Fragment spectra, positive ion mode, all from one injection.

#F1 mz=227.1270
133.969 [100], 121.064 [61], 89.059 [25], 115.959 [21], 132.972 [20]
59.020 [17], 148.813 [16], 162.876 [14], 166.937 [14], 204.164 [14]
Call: Fragments with one fitting formula: 121.064 C8H9O+, 89.059 C4H9O2+. No formula scored well. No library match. Retention time: 33.9 min.

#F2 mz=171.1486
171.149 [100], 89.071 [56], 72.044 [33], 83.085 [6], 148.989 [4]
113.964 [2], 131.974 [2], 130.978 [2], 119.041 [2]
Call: Ion C9H19N2O+, likely [M+H]+ of C9H18N2O; structure open. Estimated probability 0.89. Retention time: 34.5 min.
Assigned peaks: 72.044 C3H6NO+ loss of C6H13N; 83.085 C6H11+ loss of C3H8N2O; 89.071 C3H9N2O+ loss of C6H10; 171.149 C9H19N2O+ precursor
Ranked candidates for C9H18N2O [M+H]+: 3-Cyclohexyl-1,1-dimethylurea, CN(C)C(=O)NC1CCCCC1 0.14; other 0.86

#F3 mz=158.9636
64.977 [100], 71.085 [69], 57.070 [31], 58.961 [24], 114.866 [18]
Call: No formula scored well. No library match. Retention time: 33.5 min.

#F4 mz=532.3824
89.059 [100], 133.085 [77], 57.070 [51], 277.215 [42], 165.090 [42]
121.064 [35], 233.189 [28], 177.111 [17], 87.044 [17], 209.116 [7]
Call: [M+NH4]+ of C28H50O8, probably CC(C)(C)CC(C)(C)c1ccc(OCCOCCOCCOCCOCCOCCOCCO)cc1. Estimated probability 0.78. Retention time: 33.8 min.
Assigned peaks: 57.070 C4H9+ (*C(C)(C)C); 87.044 C4H7O2+; 121.064 C8H9O+; 165.090 C10H13O2+; 209.116 C12H17O3+; 233.189 C16H25O+ (*CCOc1ccc(C(C)(C)CC(C)(C)C)cc1); 277.215 C18H29O2+ (*CCOCCOc1ccc(C(C)(C)CC(C)(C)C)cc1)
Ranked candidates for C28H50O8 [M+NH4]+: CC(C)(C)CC(C)(C)c1ccc(OCCOCCOCCOCCOCCOCCOCCO)cc1 0.78; other 0.22

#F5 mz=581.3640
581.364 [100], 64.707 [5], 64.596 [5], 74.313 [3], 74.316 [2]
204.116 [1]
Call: Composition C30H54NaO9+; not identified further. This ion alone may not settle the call. Retention time: 34.2 min.

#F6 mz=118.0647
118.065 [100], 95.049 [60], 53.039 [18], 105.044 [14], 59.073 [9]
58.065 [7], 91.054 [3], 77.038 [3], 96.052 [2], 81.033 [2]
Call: Tentative composition C8H8N+. Retention time: 34.8 min.

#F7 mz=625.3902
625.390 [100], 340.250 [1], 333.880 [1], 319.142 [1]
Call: Composition C32H58NaO10+; not identified further. This ion alone may not settle the call. Retention time: 34.1 min.

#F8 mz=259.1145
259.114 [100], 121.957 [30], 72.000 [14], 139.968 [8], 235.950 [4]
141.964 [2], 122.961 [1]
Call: Likely inorganic or metal-containing ion. Estimated probability 0.80. Retention time: 34.6 min.

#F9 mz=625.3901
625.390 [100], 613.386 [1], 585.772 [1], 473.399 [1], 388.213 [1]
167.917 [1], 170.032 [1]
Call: Composition C32H58NaO10+; not identified further. This ion alone may not settle the call. Retention time: 33.4 min.

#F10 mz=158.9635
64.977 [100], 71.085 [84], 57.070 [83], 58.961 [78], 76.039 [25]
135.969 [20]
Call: No formula scored well. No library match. Retention time: 34.8 min.

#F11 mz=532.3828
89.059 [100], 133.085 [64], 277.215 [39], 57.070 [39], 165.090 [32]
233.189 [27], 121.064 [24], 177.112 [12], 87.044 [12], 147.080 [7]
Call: [M+NH4]+ of C28H50O8, probably CC(C)(C)CC(C)(C)c1ccc(OCCOCCOCCOCCOCCOCCOCCO)cc1. Estimated probability 0.78. Retention time: 33.4 min.
Assigned peaks: 57.070 C4H9+ (*C(C)(C)C); 87.044 C4H7O2+; 121.064 C8H9O+; 147.080 C10H11O+; 165.090 C10H13O2+; 233.189 C16H25O+ (*CCOc1ccc(C(C)(C)CC(C)(C)C)cc1); 277.215 C18H29O2+ (*CCOCCOc1ccc(C(C)(C)CC(C)(C)C)cc1)
Ranked candidates for C28H50O8 [M+NH4]+: CC(C)(C)CC(C)(C)c1ccc(OCCOCCOCCOCCOCCOCCOCCO)cc1 0.78; other 0.22

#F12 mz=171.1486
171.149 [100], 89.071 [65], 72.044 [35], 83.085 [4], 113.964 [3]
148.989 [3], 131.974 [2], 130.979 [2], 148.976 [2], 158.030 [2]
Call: Ion C9H19N2O+, likely [M+H]+ of C9H18N2O; structure open. Estimated probability 0.89. Retention time: 34.2 min.
Assigned peaks: 72.044 C3H6NO+ loss of C6H13N; 83.085 C6H11+ loss of C3H8N2O; 89.071 C3H9N2O+ loss of C6H10; 171.149 C9H19N2O+ precursor
Ranked candidates for C9H18N2O [M+H]+: 3-Cyclohexyl-1,1-dimethylurea, CN(C)C(=O)NC1CCCCC1 0.14; other 0.86

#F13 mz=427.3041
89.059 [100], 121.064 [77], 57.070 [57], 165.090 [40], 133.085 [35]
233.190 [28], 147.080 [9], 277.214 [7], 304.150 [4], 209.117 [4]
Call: Tentatively CC(C)(C)CC(C)(C)c1ccc(OCCOCCOCCOCCOCCO)cc1 or a related isomer (C24H42O6, [M+H]+). Class: Benzene and substituted derivatives. Estimated probability 0.52. Retention time: 33.9 min.
Assigned peaks: 57.070 C4H9+; 121.064 C8H9O+; 147.080 C10H11O+; 165.090 C10H13O2+; 209.117 C12H17O3+; 233.190 C16H25O+; 277.214 C18H29O2+
Ranked candidates for C24H42O6 [M+H]+: CC(C)(C)CC(C)(C)c1ccc(OCCOCCOCCOCCOCCO)cc1 0.40; other 0.60

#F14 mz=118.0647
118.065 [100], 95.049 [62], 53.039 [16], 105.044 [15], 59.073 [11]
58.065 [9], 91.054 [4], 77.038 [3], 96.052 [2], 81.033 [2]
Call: Tentative composition C8H8N+. Retention time: 34.4 min.

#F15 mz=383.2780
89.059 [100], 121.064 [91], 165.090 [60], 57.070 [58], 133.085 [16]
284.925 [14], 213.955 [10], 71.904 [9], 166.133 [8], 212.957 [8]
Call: Tentatively Triton X-45(n=4), CC(C)(C)CC(C)(C)c1ccc(OCCOCCOCCOCCO)cc1 or a related isomer (C22H38O5, [M+H]+). Class: Benzene and substituted derivatives. Estimated probability 0.52. Retention time: 33.5 min.
Assigned peaks: 57.070 C4H9+; 121.064 C8H9O+; 165.090 C10H13O2+
Ranked candidates for C22H38O5 [M+H]+: Triton X-45(n=4), CC(C)(C)CC(C)(C)c1ccc(OCCOCCOCCOCCO)cc1 0.43; other 0.57

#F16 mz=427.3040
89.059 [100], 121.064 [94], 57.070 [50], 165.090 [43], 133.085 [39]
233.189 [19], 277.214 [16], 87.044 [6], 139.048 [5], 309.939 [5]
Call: Tentatively CC(C)(C)CC(C)(C)c1ccc(OCCOCCOCCOCCOCCO)cc1 or a related isomer (C24H42O6, [M+H]+). Class: Benzene and substituted derivatives. Estimated probability 0.51. Retention time: 34.6 min.
Assigned peaks: 57.070 C4H9+; 87.044 C4H7O2+; 121.064 C8H9O+; 165.090 C10H13O2+; 233.189 C16H25O+
Ranked candidates for C24H42O6 [M+H]+: CC(C)(C)CC(C)(C)c1ccc(OCCOCCOCCOCCOCCO)cc1 0.39; other 0.61

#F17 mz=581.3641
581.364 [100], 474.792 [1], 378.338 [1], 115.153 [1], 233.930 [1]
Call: Composition C30H54NaO9+; not identified further. This ion alone may not settle the call. Retention time: 34.6 min.

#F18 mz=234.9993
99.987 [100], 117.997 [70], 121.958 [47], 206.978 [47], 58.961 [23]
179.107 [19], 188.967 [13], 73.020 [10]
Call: Likely inorganic or metal-containing ion. This scan alone may not settle the call. Estimated probability 0.78. Retention time: 34.1 min.

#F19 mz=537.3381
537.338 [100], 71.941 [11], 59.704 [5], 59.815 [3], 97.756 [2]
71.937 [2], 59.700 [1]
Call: Composition C28H50NaO8+; not identified further. This ion alone may not settle the call. Retention time: 33.4 min.

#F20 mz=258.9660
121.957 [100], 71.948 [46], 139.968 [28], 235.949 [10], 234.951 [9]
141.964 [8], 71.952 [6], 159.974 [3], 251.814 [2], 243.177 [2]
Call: Likely inorganic or metal-containing ion. Estimated probability 0.80. Retention time: 33.9 min.

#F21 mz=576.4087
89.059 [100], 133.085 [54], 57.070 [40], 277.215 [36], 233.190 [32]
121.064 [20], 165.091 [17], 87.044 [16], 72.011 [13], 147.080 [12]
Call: Tentatively Anapoe-X-114, CC(C)(C)CC(C)(C)c1ccc(OCCOCCOCCOCCOCCOCCOCCOCCO)cc1 or a related isomer (C30H54O9, [M+NH4]+). Estimated probability 0.52. Retention time: 34.8 min.
Assigned peaks: 57.070 C4H9+; 87.044 C4H7O2+; 89.059 C4H9O2+; 121.064 C8H9O+; 133.085 C6H13O3+; 147.080 C10H11O+; 165.091 C10H13O2+; 233.190 C16H25O+; 277.215 C18H29O2+
Ranked candidates for C30H54O9 [M+NH4]+: Anapoe-X-114, CC(C)(C)CC(C)(C)c1ccc(OCCOCCOCCOCCOCCOCCOCCOCCO)cc1 0.32; CCCCCCCCc1ccc(OCCOCCOCCOCCOCCOCCOCCOCCO)cc1 0.11; other 0.57

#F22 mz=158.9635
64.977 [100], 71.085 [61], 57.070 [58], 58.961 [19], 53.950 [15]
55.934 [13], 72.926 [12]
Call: No formula scored well. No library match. Retention time: 34.2 min.

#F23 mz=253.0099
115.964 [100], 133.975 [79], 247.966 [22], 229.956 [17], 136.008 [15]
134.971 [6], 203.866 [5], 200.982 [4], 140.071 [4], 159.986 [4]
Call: Likely inorganic or metal-containing ion. Estimated probability 0.80. Retention time: 33.8 min.

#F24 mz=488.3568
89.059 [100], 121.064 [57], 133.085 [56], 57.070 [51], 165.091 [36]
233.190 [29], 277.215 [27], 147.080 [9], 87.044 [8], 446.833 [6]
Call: Tentatively CC(C)(C)CC(C)(C)c1ccc(OCCOCCOCCOCCOCCOCCO)cc1 or a related isomer (C26H46O7, [M+NH4]+). Estimated probability 0.53. Retention time: 34.6 min.
Assigned peaks: 57.070 C4H9+; 87.044 C4H7O2+; 121.064 C8H9O+; 147.080 C10H11O+; 165.091 C10H13O2+; 233.190 C16H25O+
Ranked candidates for C26H46O7 [M+NH4]+: CC(C)(C)CC(C)(C)c1ccc(OCCOCCOCCOCCOCCOCCO)cc1 0.45; other 0.55

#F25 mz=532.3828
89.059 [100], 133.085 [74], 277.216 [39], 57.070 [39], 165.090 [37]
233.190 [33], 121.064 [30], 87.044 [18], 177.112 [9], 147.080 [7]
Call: [M+NH4]+ of C28H50O8, probably CC(C)(C)CC(C)(C)c1ccc(OCCOCCOCCOCCOCCOCCOCCO)cc1. Estimated probability 0.78. Retention time: 34.6 min.
Assigned peaks: 57.070 C4H9+ (*C(C)(C)C); 87.044 C4H7O2+; 121.064 C8H9O+; 147.080 C10H11O+; 165.090 C10H13O2+; 233.190 C16H25O+ (*CCOc1ccc(C(C)(C)CC(C)(C)C)cc1); 277.216 C18H29O2+ (*CCOCCOc1ccc(C(C)(C)CC(C)(C)C)cc1)
Ranked candidates for C28H50O8 [M+NH4]+: CC(C)(C)CC(C)(C)c1ccc(OCCOCCOCCOCCOCCOCCOCCO)cc1 0.78; other 0.22

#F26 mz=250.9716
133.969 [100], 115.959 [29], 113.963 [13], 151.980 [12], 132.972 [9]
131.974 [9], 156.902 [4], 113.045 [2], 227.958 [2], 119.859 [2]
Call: Likely inorganic or metal-containing ion. Estimated probability 0.80. Retention time: 34.3 min.

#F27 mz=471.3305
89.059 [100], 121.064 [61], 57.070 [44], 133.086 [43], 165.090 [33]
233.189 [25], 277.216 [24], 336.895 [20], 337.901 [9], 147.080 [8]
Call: Tentatively CC(C)(C)CC(C)(C)c1ccc(OCCOCCOCCOCCOCCOCCO)cc1 or a related isomer (C26H46O7, [M+H]+). Estimated probability 0.53. Retention time: 33.5 min.
Assigned peaks: 57.070 C4H9+; 121.064 C8H9O+; 147.080 C10H11O+; 165.090 C10H13O2+; 233.189 C16H25O+; 277.216 C18H29O2+
Ranked candidates for C26H46O7 [M+H]+: CC(C)(C)CC(C)(C)c1ccc(OCCOCCOCCOCCOCCOCCO)cc1 0.45; other 0.55

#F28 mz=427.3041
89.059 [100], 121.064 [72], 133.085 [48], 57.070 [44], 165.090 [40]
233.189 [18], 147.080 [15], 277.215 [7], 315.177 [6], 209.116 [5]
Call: Tentatively CC(C)(C)CC(C)(C)c1ccc(OCCOCCOCCOCCOCCO)cc1 or a related isomer (C24H42O6, [M+H]+). Class: Benzene and substituted derivatives. Estimated probability 0.52. Retention time: 33.4 min.
Assigned peaks: 57.070 C4H9+; 121.064 C8H9O+; 147.080 C10H11O+; 165.090 C10H13O2+; 209.116 C12H17O3+; 233.189 C16H25O+; 277.215 C18H29O2+
Ranked candidates for C24H42O6 [M+H]+: CC(C)(C)CC(C)(C)c1ccc(OCCOCCOCCOCCOCCO)cc1 0.40; other 0.60

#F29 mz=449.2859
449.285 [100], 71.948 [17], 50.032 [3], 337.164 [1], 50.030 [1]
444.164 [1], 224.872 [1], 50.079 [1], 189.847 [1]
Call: Composition C24H42NaO6+; not identified further. This ion alone may not settle the call. Retention time: 34.5 min.

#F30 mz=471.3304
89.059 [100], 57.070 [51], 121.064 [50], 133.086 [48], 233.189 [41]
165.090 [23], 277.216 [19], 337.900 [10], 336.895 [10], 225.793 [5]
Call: Tentatively CC(C)(C)CC(C)(C)c1ccc(OCCOCCOCCOCCOCCOCCO)cc1 or a related isomer (C26H46O7, [M+H]+). Estimated probability 0.53. Retention time: 33.8 min.
Assigned peaks: 57.070 C4H9+; 121.064 C8H9O+; 165.090 C10H13O2+; 233.189 C16H25O+
Ranked candidates for C26H46O7 [M+H]+: CC(C)(C)CC(C)(C)c1ccc(OCCOCCOCCOCCOCCOCCO)cc1 0.45; other 0.55

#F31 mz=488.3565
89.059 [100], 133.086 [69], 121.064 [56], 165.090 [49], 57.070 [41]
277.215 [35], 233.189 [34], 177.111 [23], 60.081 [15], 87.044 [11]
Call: Tentatively CC(C)(C)CC(C)(C)c1ccc(OCCOCCOCCOCCOCCOCCO)cc1 or a related isomer (C26H46O7, [M+NH4]+). Estimated probability 0.53. Retention time: 33.7 min.
Assigned peaks: 57.070 C4H9+; 87.044 C4H7O2+; 121.064 C8H9O+; 165.090 C10H13O2+; 233.189 C16H25O+
Ranked candidates for C26H46O7 [M+NH4]+: CC(C)(C)CC(C)(C)c1ccc(OCCOCCOCCOCCOCCOCCO)cc1 0.45; other 0.55

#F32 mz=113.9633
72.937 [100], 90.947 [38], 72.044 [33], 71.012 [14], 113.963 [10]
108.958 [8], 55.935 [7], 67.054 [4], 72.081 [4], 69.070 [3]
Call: Likely inorganic or metal-containing ion. Estimated probability 0.80. Retention time: 33.9 min.

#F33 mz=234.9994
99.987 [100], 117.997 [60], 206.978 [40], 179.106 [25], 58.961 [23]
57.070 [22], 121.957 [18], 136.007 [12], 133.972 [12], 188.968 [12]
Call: Likely inorganic or metal-containing ion. Estimated probability 0.80. Retention time: 34.6 min.

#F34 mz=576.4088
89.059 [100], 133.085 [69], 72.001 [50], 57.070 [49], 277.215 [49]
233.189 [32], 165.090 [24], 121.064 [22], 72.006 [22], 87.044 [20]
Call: Tentatively Anapoe-X-114, CC(C)(C)CC(C)(C)c1ccc(OCCOCCOCCOCCOCCOCCOCCOCCO)cc1 or a related isomer (C30H54O9, [M+NH4]+). Estimated probability 0.52. Retention time: 34.1 min.
Assigned peaks: 57.070 C4H9+; 87.044 C4H7O2+; 89.059 C4H9O2+; 121.064 C8H9O+; 133.085 C6H13O3+; 165.090 C10H13O2+; 233.189 C16H25O+; 277.215 C18H29O2+
Ranked candidates for C30H54O9 [M+NH4]+: Anapoe-X-114, CC(C)(C)CC(C)(C)c1ccc(OCCOCCOCCOCCOCCOCCOCCOCCO)cc1 0.32; CCCCCCCCc1ccc(OCCOCCOCCOCCOCCOCCOCCOCCO)cc1 0.11; other 0.57

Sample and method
Organism or sample type: Staphylococcus aureus
Acquired on: Q Exactive Plus
Study design: Staphylococcus aureus lipoprotein Lpl1 from strain SA113 was digested with trypsin and the resulting lipopeptides analysed by LC-MS/MS to determine their lipid moiety structures (diacyl and triacyl).
Strain: SA113
Material: purified lipoprotein Lpl1 tryptic digest
Extract: trypsin digest in MeOH/H2O 1:1
Project: Staphylococcus aureus lipopeptides
Repository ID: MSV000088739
